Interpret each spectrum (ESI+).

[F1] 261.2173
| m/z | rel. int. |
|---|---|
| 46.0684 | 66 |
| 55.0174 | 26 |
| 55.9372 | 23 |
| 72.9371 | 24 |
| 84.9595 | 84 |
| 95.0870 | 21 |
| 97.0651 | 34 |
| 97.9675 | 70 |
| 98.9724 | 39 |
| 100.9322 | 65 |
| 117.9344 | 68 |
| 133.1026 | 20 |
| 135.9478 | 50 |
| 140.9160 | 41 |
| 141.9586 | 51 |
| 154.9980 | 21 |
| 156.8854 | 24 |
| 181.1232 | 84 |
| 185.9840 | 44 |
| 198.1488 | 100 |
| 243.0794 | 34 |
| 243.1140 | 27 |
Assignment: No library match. Formula: undetermined. Low-mass fragments fit 55.0174 C3H3O+. RT 2.5 min.

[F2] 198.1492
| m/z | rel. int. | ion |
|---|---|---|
| 41.0422 | 18 |  |
| 44.0193 | 16 |  |
| 55.0190 | 25 | C3H3O+ |
| 55.0565 | 15 |  |
| 56.9673 | 15 |  |
| 67.0548 | 27 | C5H7+ |
| 69.0737 | 19 |  |
| 71.0489 | 25 | C4H7O+ |
| 77.0389 | 19 | C6H5+ |
| 79.0557 | 25 | C6H7+ |
| 84.9604 | 16 |  |
| 91.0563 | 31 |  |
| 93.0719 | 18 |  |
| 95.0854 | 23 | C7H11+ |
| 97.0650 | 100 | C6H9O+ |
| 105.0690 | 15 | C8H9+ (loss of C3H11NO2) |
| 111.0810 | 11 | C7H11O+ (loss of C4H9NO) |
| 116.9339 | 13 |  |
| 121.0677 | 12 |  |
| 121.1034 | 12 |  |
| 135.0778 | 12 |  |
| 181.1196 | 29 |  |
Assignment: Ion formula probably C11H20NO2+. RT 2.5 min.

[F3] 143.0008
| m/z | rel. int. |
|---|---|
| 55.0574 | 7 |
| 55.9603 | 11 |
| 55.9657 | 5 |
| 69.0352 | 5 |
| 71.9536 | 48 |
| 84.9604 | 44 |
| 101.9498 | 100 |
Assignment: Reads as inorganic or metal-containing ion. RT 0.9 min.

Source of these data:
Source given for the study: unidentified soil organisms
Mass spectrometer: TripleTOF 5600
Sample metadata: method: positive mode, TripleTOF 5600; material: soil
Dataset: Nitrogen deposition soil samples
